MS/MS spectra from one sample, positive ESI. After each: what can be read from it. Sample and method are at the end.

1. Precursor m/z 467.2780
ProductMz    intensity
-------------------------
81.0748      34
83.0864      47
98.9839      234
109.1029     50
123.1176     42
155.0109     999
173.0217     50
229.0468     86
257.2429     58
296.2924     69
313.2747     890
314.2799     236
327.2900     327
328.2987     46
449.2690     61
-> Tentatively the lipid LPG 16:0 (C22H45O9P, [M+H-H2O]+). Retention time: 404 s.
Assigned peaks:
83.0864 C6H11+
98.9839 H4O4P+
123.1176 C9H15+
155.0109 C3H8O5P+
173.0217 C3H10O6P+
229.0468 C6H14O7P+
313.2747 C19H37O3+
327.2900 C20H39O3+

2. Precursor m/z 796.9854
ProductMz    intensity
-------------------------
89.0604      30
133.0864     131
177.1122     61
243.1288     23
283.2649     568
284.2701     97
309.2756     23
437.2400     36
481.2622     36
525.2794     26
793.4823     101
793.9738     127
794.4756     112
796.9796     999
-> Low-mass fragments fit 89.0604 C4H9O2+. No confident formula. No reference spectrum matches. Retention time: 449 s.

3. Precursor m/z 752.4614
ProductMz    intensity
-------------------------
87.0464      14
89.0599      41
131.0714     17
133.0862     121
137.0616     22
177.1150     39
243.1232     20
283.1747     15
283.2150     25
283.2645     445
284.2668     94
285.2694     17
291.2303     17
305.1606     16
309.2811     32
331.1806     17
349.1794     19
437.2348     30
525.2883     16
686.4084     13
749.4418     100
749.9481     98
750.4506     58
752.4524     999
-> Low-mass fragments fit 89.0599 C4H9O2+. No confident formula. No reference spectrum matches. Retention time: 450 s.

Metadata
Species: Leptospira
Instrument: maXis
This injection: medium: minimal medium; strain: Paris; method: C18 LC-MS/MS positive mode, maXis
Title: Leptospira-media-test
